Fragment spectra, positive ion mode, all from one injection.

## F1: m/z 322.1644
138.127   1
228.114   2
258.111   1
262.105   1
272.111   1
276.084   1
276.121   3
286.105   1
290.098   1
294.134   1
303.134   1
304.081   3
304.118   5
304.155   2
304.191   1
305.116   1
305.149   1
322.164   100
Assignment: Tentative composition C17H24NO5+. This spectrum alone may not be enough to confirm it. Retention time: 2.9 min.

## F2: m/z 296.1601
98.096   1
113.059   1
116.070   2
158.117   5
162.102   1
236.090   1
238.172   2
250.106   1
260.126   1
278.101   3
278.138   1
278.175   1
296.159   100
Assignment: Low-mass fragments fit 162.102 C9H12N3+, 158.117 C8H16NO2+, 116.070 C5H10NO2+, 113.059 C6H9O2+, 98.096 C6H12N+. Retention time: 3.0 min.

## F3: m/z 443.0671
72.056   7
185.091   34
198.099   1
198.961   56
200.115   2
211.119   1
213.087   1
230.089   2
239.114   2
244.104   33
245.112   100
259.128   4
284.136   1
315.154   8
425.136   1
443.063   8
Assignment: Candidate ion formulas, none certain: C18H20ClN2O7S+ (score 0.14, explains 89%). Retention time: 2.7 min.

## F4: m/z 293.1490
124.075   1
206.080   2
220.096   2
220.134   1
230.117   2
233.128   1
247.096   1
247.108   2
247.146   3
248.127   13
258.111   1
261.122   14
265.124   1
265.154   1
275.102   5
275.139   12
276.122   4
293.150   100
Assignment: C15H21N2O4+; most likely C15H20N2O4 as [M+H]+. No structure assigned. Estimated probability 0.75. Retention time: 3.2 min.
Ranked candidates for C15H20N2O4 [M+H]+: Bripiodionen, CC(C)C1OC(=C2C(=O)C(CC(N)=O)N=C2O)C=CC1C, p=0.12; Epiderstatin, CC1CC(C)C(O)=NC1=CC(=O)CC1CC(=O)N=C(O)C1, p=0.09; other, p=0.79
Peak formulas, by exact mass: 293.150 = precursor; 276.122 = C15H18NO4+ (loss of NH3); 265.154 = C14H21N2O3+ (loss of CO); 261.122 = C14H17N2O3+ (loss of CH4O); 258.111 = C15H16NO3+ (loss of H2O + NH3); 248.127 = C14H18NO3+ (loss of CH3NO); 247.096 = C14H15O4+ (loss of CH6N2); 233.128 = C13H17N2O2+ (loss of C2H4O2); 230.117 = C14H16NO2+ (loss of CH5NO2); 220.096 = C12H14NO3+ (loss of C3H7NO); 206.080 = C11H12NO3+ (loss of C4H9NO); 124.075 = C7H10NO+

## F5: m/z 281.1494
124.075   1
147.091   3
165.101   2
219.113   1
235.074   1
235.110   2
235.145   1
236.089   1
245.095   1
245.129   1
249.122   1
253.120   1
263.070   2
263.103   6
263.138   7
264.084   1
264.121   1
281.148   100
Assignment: Tentative composition C14H21N2O4+. Estimated probability 0.78. Retention time: 2.4 min.
Peak formulas, by exact mass: 281.148 = precursor; 264.121 = C14H18NO4+ (loss of NH3); 263.138 = C14H19N2O3+ (loss of H2O); 249.122 = C13H17N2O3+ (loss of CH4O); 219.113 = C12H15N2O2+ (loss of C2H6O2); 165.101 = C9H13N2O+; 147.091 = C9H11N2+; 124.075 = C7H10NO+

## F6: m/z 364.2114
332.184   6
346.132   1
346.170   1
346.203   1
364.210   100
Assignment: Tentative composition C20H30NO5+. Estimated probability 0.67. Retention time: 3.1 min.
Peak formulas, by exact mass: 364.210 = precursor; 332.184 = C19H26NO4+ (loss of CH4O)

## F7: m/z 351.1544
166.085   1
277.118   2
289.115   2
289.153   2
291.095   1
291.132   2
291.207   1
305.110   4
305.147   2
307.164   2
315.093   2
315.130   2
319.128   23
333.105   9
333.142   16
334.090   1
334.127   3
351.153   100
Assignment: Tentative composition C17H23N2O6+. Estimated probability 0.75. Retention time: 2.4 min.
Peak formulas, by exact mass: 351.153 = precursor; 334.127 = C17H20NO6+ (loss of NH3); 333.142 = C17H21N2O5+ (loss of H2O); 319.128 = C16H19N2O5+ (loss of CH4O); 307.164 = C16H23N2O4+ (loss of CO2); 291.132 = C15H19N2O4+ (loss of C2H4O2); 289.153 = C16H21N2O3+ (loss of CH2O3); 166.085 = C9H12NO2+

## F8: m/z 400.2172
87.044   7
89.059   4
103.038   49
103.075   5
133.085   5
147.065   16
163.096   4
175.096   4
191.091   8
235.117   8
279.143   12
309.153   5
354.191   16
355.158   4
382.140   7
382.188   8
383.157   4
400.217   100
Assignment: C16H34NO10+; most likely C16H30O10 as [M+NH4]+. No structure assigned. Likely class: Carboxylic acids and derivatives. Estimated probability 0.87. Retention time: 3.0 min.
Ranked candidates for C16H30O10 [M+NH4]+: COC(=O)CCOCCOCCOCCOCCOCCOCC(=O)O, p=0.14; CCOC(=O)COCCOCCOCCOCCOCCOCC(=O)O (in silico), p=0.11; other, p=0.75
Peak formulas, by exact mass: 400.217 = precursor; 355.158 = C14H27O10+ (loss of C2H7N); 309.153 = C13H25O8+ (loss of C3H9NO2); 279.143 = C12H23O7+; 235.117 = C10H19O6+; 191.091 = C8H15O5+; 175.096 = C8H15O4+; 163.096 = C7H15O4+; 147.065 = C6H11O4+; 133.085 = C6H13O3+; 103.075 = C5H11O2+; 103.038 = C4H7O3+; 89.059 = C4H9O2+; 87.044 = C4H7O2+

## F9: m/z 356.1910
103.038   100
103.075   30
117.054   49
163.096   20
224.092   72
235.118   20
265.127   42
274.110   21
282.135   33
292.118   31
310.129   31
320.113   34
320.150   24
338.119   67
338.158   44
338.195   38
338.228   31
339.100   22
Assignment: Tentative composition C14H30NO9+. A better scan would help confirm this. Retention time: 2.7 min.

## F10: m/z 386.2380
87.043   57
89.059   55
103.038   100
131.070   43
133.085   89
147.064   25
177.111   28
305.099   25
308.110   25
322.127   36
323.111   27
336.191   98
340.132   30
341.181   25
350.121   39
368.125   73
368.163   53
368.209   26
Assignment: C16H36NO9+; most likely C16H32O9 as [M+NH4]+. No structure assigned. Retention time: 3.0 min.

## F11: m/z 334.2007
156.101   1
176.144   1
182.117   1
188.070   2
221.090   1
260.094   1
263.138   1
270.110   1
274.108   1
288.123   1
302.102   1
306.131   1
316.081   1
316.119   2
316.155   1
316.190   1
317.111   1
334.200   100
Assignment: Tentative composition C19H28NO4+. A better scan would help confirm this. Retention time: 3.1 min.

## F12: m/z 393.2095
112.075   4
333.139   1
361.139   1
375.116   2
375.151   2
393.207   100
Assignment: Tentative composition C16H34NaO9+. This ion alone may not settle the call. Retention time: 2.9 min.

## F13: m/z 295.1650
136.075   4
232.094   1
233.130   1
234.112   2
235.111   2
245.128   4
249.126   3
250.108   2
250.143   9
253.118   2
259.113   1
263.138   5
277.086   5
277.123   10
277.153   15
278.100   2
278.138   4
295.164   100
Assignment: C15H23N2O4+; most likely C15H22N2O4 as [M+H]+. No structure assigned. A better scan would help confirm this. Estimated probability 0.76. Retention time: 2.8 min.
Peak formulas, by exact mass: 295.164 = precursor; 278.138 = C15H20NO4+ (loss of NH3); 277.153 = C15H21N2O3+ (loss of H2O); 263.138 = C14H19N2O3+ (loss of CH4O); 250.143 = C14H20NO3+ (loss of CH3NO); 245.128 = C14H17N2O2+ (loss of CH6O2); 234.112 = C13H16NO3+ (loss of C2H7NO); 136.075 = C8H10NO+

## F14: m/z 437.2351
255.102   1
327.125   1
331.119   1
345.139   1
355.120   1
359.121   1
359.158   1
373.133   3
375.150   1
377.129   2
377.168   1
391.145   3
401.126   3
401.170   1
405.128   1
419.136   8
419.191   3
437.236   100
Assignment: The ion is C18H38NaO10+. This ion alone may not settle the call. Retention time: 3.2 min.

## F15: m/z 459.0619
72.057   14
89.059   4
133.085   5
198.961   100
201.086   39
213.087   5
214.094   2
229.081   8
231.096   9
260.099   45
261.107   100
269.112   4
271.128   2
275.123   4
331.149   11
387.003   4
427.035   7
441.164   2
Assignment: Candidate ion formulas, none certain: C18H20ClN2O8S+ (score 0.26, explains 93%). Retention time: 2.5 min.

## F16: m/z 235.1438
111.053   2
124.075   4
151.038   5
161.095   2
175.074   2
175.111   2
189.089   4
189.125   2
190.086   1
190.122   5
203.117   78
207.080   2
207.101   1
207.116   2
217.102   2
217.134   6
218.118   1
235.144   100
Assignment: Tentative composition C13H19N2O2+. Estimated probability 0.84. Retention time: 3.1 min.
Peak formulas, by exact mass: 235.144 = precursor; 203.117 = C12H15N2O+ (loss of CH4O); 190.122 = C12H16NO+ (loss of CH3NO); 189.089 = C12H13O2+ (loss of CH6N2); 124.075 = C7H10NO+

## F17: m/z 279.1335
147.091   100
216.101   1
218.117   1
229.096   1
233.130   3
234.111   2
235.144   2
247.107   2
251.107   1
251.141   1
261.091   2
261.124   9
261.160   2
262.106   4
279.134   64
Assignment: [M+H]+ of C14H18N2O4, probably alpha-ribazole, Cc1cc2ncn(C3OC(CO)C(O)C3O)c2cc1C. Likely class: Nucleoside and nucleotide analogues. Estimated probability 0.81. Retention time: 2.8 min.
Ranked candidates for C14H18N2O4 [M+H]+: alpha-ribazole, Cc1cc2ncn(C3OC(CO)C(O)C3O)c2cc1C, p=0.81; other, p=0.19
Peak formulas, by exact mass: 279.134 = precursor; 147.091 = C9H11N2+

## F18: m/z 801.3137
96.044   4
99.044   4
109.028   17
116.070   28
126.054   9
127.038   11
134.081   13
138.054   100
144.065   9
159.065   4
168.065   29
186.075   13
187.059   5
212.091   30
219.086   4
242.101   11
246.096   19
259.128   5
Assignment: Tentative composition C32H53N2O21+. Estimated probability 0.65. Retention time: 2.9 min.
Peak formulas, by exact mass: 259.128 = C11H19N2O5+; 246.096 = C10H16NO6+; 242.101 = C11H16NO5+; 212.091 = C10H14NO4+; 187.059 = C8H11O5+; 186.075 = C8H12NO4+; 168.065 = C8H10NO3+; 159.065 = C7H11O4+; 144.065 = C6H10NO3+; 138.054 = C7H8NO2+; 134.081 = C5H12NO3+; 127.038 = C6H7O3+; 126.054 = C6H8NO2+; 116.070 = C5H10NO2+; 109.028 = C6H5O2+; 99.044 = C5H7O2+; 96.044 = C5H6NO+

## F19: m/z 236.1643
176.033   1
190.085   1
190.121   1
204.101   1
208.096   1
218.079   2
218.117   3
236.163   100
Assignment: Tentative composition C14H22NO2+. A better scan would help confirm this. Retention time: 2.8 min.

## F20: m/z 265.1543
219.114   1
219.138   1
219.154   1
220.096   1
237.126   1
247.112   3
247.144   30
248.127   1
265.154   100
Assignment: The ion is C14H21N2O3+. Retention time: 2.6 min.

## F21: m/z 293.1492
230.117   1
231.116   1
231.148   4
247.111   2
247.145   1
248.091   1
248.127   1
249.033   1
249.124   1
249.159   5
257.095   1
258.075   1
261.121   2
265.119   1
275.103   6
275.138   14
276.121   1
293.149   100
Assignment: [M+H]+ of C15H20N2O4; best candidate, uncertain: Epiderstatin, CC1CC(C)C(O)=NC1=CC(=O)CC1CC(=O)N=C(O)C1. Estimated probability 0.56. Retention time: 2.5 min.
Ranked candidates for C15H20N2O4 [M+H]+: Epiderstatin, CC1CC(C)C(O)=NC1=CC(=O)CC1CC(=O)N=C(O)C1, p=0.56; CC1(C)CC(=N)C(=C(O)CC2CC(=O)NC(=O)C2)C(=O)C1, p=0.03; other, p=0.41
Peak formulas, by exact mass: 293.149 = precursor; 275.138 = C15H19N2O3+ (loss of H2O); 249.159 = C14H21N2O2+ (loss of CO2); 248.127 = C14H18NO3+ (loss of CH3NO); 248.091 = C13H14NO4+ (loss of C2H7N); 231.148 = C14H19N2O+ (loss of CH2O3); 230.117 = C14H16NO2+ (loss of CH5NO2)

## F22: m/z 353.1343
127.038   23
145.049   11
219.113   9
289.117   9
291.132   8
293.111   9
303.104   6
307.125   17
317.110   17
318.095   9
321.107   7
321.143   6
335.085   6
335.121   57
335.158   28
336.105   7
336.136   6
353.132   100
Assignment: Reads as metal adduct ion. Estimated probability 0.52. Retention time: 2.6 min.

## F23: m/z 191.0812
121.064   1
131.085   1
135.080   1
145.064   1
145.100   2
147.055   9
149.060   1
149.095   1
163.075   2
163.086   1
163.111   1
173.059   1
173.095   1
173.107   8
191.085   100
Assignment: Tentative composition C10H11N2O2+. Retention time: 3.1 min.

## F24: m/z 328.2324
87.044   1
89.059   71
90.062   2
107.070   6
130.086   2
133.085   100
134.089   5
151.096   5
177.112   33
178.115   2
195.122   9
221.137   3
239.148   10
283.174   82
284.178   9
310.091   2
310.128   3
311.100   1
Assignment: C14H34NO7+; most likely C14H30O7 as [M+NH4]+. No structure assigned. Likely class: Organooxygen compounds. Estimated probability 0.89. Retention time: 2.6 min.
Ranked candidates for C14H30O7 [M+NH4]+: CCOCCOCCOCCOCCOCCOCCO, p=0.61; other, p=0.39
Peak formulas, by exact mass: 283.174 = C12H27O7+ (loss of C2H7N); 239.148 = C10H23O6+ (loss of C4H11NO); 195.122 = C8H19O5+; 177.112 = C8H17O4+; 151.096 = C6H15O4+; 133.085 = C6H13O3+; 107.070 = C4H11O3+; 89.059 = C4H9O2+

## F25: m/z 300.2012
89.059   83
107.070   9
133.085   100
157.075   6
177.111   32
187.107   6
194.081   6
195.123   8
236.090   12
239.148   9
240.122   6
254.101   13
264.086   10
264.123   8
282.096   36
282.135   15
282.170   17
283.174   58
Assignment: [M+NH4]+ of C12H26O7; best candidate, uncertain: Hexaethylene glycol, OCCOCCOCCOCCOCCOCCO. A better scan would help confirm this. Estimated probability 0.54. Retention time: 2.6 min.
Ranked candidates for C12H26O7 [M+NH4]+: Hexaethylene glycol, OCCOCCOCCOCCOCCOCCO, p=0.54; other, p=0.46
Peak formulas, by exact mass: 283.174 = C12H27O7+ (loss of NH3); 239.148 = C10H23O6+ (loss of C2H7NO); 195.123 = C8H19O5+; 133.085 = C6H13O3+; 107.070 = C4H11O3+; 89.059 = C4H9O2+

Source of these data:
Source given for the study: environmental samples
Acquired on: LTQ Orbitrap Elite
Study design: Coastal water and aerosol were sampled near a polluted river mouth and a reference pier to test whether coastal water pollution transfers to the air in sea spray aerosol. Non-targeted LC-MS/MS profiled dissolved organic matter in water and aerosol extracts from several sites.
Latitude and longitude as deposited: 32.87 N, 117.26 W
Material: seawater or river water
Method: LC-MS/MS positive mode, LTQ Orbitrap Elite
Extract: PPL solid-phase extraction
Setting: pier ocean water
Title: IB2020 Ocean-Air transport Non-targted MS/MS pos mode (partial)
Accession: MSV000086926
